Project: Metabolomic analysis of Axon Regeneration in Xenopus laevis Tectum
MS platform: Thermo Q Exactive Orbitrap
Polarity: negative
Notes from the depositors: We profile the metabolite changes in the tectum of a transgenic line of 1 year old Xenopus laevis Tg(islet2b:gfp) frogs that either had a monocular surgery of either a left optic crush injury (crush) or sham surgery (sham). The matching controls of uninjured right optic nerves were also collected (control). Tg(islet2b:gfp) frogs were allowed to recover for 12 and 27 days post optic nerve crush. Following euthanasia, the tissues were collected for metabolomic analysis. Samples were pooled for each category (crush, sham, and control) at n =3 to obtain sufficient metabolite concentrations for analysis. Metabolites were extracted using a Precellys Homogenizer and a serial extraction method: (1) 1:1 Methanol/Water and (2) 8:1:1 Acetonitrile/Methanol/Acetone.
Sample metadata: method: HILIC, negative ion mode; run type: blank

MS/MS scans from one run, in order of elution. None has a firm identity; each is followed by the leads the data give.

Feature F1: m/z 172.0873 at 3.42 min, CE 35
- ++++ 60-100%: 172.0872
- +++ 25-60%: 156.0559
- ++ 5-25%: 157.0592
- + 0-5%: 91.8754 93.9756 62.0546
Best ion formula, uncertain: C10H10N3-.
Candidates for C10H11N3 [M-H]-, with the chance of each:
- 2,4,6-Trimethyl-1,4-dihydropyridine-3,5-dicarbonitrile, CC1=C(C#N)C(C)C(C#N)=C(C)N1, p=12%
- not listed, p=88%

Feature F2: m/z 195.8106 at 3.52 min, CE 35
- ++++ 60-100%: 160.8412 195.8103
Likely inorganic or metal-containing ion.

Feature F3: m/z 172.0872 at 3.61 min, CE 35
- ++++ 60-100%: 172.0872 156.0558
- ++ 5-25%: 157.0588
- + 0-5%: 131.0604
Best ion formula, uncertain: C10H10N3-.
Candidates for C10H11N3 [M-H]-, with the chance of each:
- 2,4,6-Trimethyl-1,4-dihydropyridine-3,5-dicarbonitrile, CC1=C(C#N)C(C)C(C#N)=C(C)N1, p=12%
- not listed, p=88%

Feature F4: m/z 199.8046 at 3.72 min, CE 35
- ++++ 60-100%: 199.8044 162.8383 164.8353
Likely inorganic or metal-containing ion. This scan alone may not settle the call.

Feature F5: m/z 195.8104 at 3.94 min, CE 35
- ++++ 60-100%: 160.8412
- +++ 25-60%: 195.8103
Likely inorganic or metal-containing ion.

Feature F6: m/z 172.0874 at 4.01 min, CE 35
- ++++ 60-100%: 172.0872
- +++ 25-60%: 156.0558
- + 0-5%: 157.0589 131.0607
Best ion formula, uncertain: C10H10N3-.
Candidates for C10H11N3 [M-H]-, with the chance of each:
- 2,4,6-Trimethyl-1,4-dihydropyridine-3,5-dicarbonitrile, CC1=C(C#N)C(C)C(C#N)=C(C)N1, p=12%
- not listed, p=88%

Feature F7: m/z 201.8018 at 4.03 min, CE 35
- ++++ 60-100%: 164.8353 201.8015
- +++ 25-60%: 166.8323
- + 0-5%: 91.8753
Likely inorganic or metal-containing ion.

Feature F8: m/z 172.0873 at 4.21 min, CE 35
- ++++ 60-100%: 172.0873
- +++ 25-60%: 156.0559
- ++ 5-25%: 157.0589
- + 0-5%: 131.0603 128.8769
Best ion formula, uncertain: C10H10N3-.
Candidates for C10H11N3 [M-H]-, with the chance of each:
- 2,4,6-Trimethyl-1,4-dihydropyridine-3,5-dicarbonitrile, CC1=C(C#N)C(C)C(C#N)=C(C)N1, p=12%
- not listed, p=88%

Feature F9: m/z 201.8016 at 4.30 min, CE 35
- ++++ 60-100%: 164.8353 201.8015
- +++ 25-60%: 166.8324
Likely inorganic or metal-containing ion.

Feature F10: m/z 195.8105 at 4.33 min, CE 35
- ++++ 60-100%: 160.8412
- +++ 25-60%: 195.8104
Likely inorganic or metal-containing ion.

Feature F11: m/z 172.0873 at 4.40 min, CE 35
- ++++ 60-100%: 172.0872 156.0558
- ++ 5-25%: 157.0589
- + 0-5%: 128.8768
Best ion formula, uncertain: C10H10N3-.
Candidates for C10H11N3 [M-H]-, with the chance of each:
- 2,4,6-Trimethyl-1,4-dihydropyridine-3,5-dicarbonitrile, CC1=C(C#N)C(C)C(C#N)=C(C)N1, p=12%
- not listed, p=88%

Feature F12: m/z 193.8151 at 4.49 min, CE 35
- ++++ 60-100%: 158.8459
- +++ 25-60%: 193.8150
Likely inorganic or metal-containing ion.

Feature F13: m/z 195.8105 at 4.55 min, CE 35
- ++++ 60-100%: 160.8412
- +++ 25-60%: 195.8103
Likely inorganic or metal-containing ion.

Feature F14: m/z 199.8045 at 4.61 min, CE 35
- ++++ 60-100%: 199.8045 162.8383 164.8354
Likely inorganic or metal-containing ion. This scan alone may not settle the call.

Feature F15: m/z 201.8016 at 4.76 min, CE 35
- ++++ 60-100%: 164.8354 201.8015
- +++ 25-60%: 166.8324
Likely inorganic or metal-containing ion.

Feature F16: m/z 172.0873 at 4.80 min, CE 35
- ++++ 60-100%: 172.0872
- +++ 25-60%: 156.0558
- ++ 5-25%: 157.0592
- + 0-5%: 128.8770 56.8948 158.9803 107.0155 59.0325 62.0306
Best ion formula, uncertain: C10H10N3-.
Candidates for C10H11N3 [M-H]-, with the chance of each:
- 2,4,6-Trimethyl-1,4-dihydropyridine-3,5-dicarbonitrile, CC1=C(C#N)C(C)C(C#N)=C(C)N1, p=12%
- not listed, p=88%

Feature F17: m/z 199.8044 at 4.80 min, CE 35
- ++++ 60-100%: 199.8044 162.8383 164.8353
Likely inorganic or metal-containing ion. This scan alone may not settle the call.

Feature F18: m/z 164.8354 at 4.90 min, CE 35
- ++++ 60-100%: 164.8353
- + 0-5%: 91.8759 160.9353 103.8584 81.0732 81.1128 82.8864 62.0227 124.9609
Likely inorganic or metal-containing ion.

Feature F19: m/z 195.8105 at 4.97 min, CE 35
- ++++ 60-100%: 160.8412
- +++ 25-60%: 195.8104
Likely inorganic or metal-containing ion.

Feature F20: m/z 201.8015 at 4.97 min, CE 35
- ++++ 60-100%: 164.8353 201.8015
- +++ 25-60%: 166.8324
Likely inorganic or metal-containing ion.

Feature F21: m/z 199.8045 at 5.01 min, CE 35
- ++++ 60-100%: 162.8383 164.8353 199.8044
Likely inorganic or metal-containing ion. This scan alone may not settle the call.

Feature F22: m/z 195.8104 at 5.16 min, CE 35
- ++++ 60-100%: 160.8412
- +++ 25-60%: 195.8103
Likely inorganic or metal-containing ion.

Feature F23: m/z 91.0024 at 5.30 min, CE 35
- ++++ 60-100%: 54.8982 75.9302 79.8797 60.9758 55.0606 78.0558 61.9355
Likely inorganic or metal-containing ion.

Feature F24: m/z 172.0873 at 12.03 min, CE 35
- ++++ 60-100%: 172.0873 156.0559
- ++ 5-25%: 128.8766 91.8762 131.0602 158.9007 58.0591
Best ion formula, uncertain: C10H10N3-.
Candidates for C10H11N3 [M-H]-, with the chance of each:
- 2,4,6-Trimethyl-1,4-dihydropyridine-3,5-dicarbonitrile, CC1=C(C#N)C(C)C(C#N)=C(C)N1, p=12%
- not listed, p=88%

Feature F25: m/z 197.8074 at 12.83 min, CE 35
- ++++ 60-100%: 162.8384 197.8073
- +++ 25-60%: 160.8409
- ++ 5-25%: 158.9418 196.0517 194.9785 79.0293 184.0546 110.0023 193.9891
Likely inorganic or metal-containing ion.

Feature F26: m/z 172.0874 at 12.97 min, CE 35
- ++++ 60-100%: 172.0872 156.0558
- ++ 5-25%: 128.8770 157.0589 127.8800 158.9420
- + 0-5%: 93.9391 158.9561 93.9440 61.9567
Best ion formula, uncertain: C10H10N3-.
Candidates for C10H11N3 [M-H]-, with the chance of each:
- 2,4,6-Trimethyl-1,4-dihydropyridine-3,5-dicarbonitrile, CC1=C(C#N)C(C)C(C#N)=C(C)N1, p=12%
- not listed, p=88%

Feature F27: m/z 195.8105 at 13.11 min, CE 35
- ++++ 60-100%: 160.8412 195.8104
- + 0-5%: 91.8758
Likely inorganic or metal-containing ion.

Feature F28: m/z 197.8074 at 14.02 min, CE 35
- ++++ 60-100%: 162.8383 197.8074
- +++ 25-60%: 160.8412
Likely inorganic or metal-containing ion.

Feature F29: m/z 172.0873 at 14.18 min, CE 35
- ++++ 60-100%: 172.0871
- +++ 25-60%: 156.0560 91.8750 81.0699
Best ion formula, uncertain: C10H10N3-. This scan alone may not settle the call.

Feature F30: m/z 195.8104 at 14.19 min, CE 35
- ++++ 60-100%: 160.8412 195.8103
Likely inorganic or metal-containing ion.
